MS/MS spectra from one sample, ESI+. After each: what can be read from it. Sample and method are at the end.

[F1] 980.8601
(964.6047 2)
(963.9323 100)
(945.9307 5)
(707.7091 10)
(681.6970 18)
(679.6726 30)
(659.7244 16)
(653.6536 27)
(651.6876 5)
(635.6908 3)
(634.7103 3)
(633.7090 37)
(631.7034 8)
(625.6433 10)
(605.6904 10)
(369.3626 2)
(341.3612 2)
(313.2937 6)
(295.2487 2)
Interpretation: Tentative composition C63H114NO6+. A better scan would help confirm this. Eluted at 71.8 min.

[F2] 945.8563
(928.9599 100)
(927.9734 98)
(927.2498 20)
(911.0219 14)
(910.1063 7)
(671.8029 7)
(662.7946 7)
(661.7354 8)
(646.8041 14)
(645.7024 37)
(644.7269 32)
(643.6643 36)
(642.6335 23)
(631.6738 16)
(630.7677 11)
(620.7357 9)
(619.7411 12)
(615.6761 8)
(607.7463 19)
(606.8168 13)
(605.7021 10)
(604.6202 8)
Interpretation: Tentative composition C59H113N2O6+. Another ion of the same compound would help confirm this. Eluted at 71.9 min.

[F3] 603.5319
(547.5851 3)
(529.5683 17)
(511.5861 3)
(339.3162 24)
(323.3076 3)
(321.2667 20)
(303.3074 3)
(265.2533 100) C18H33O+
(247.2167 24)
(191.1313 2)
(177.1330 3)
(165.0877 4)
(163.0912 4)
(151.0621 4)
(149.0719 8)
(137.0310 2)
(135.0153 9)
Interpretation: Tentative composition C39H71O4+. (p = 0.61). Eluted at 71.9 min.

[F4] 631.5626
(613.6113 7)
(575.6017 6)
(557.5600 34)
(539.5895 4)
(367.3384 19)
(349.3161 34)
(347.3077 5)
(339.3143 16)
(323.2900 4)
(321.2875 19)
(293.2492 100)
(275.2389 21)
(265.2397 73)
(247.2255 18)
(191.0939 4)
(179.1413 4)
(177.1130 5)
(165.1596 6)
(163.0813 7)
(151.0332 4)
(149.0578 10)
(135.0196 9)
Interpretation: Ion formula C41H75O4+; adduct and structure open. A better scan would help confirm this. Eluted at 72.0 min.

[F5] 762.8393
(762.8442 100) C52H108NO+ precursor
(745.8377 3)
(744.8351 6) C52H106N+
(538.5933 1) C36H76NO+
(535.6017 2)
(534.5981 7) C37H76N+
(520.5833 1)
(510.5625 1) C34H72NO+
(507.5699 4)
(506.5669 14) C35H72N+
(492.5519 1) C34H70N+
(478.5353 1)
(450.5048 1) C31H64N+
(296.3319 1) C20H42N+
(184.0738 1)
Interpretation: Tentatively hexadecyl-hydroxy-dioctadecylazanium, CCCCCCCCCCCCCCCCCC[N+](O)(CCCCCCCCCCCCCCCC)CCCCCCCCCCCCCCCCCC or a related isomer (C52H108NO, [M]+). (p = 0.69). Eluted at 72.0 min.
Chance of each structure for C52H108NO [M]+: hexadecyl-hydroxy-dioctadecylazanium, CCCCCCCCCCCCCCCCCC[N+](O)(CCCCCCCCCCCCCCCC)CCCCCCCCCCCCCCCCCC (0.69); not listed (0.31)

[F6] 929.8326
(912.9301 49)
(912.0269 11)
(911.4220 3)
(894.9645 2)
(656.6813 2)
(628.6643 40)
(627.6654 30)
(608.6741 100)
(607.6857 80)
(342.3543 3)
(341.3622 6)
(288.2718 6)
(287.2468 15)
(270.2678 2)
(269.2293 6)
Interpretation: Tentative composition C59H110NO6+. What was isolated is the M+1 isotope of that ion. Eluted at 72.0 min.

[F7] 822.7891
(805.7734 17)
(804.8025 5)
(577.5935 57) C39H77O2+
(563.5518 9)
(551.5546 36)
(550.4106 3)
(549.5492 100)
(548.6860 3)
(537.6656 7)
(535.6679 2)
(523.5275 65)
(521.5853 6)
Interpretation: Tentative composition C52H104NO5+. (p = 0.76). Eluted at 72.1 min.

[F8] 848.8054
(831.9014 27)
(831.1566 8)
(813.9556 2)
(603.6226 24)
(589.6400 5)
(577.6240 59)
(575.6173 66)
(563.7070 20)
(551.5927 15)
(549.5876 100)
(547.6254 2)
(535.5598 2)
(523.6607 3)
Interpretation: Tentative composition C54H106NO5+. A better scan would help confirm this. Eluted at 72.1 min.

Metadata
Organism or sample type: Homo sapiens
Instrument: LTQ Orbitrap Velos
Preparation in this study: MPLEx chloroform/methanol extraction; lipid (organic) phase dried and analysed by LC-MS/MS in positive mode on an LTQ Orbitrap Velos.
Material: Calu-3 2B4 cells
Time: 12 hours
Method: lipidomics, positive mode
Treatment: MERS-CoV delta4b mutant infection
Data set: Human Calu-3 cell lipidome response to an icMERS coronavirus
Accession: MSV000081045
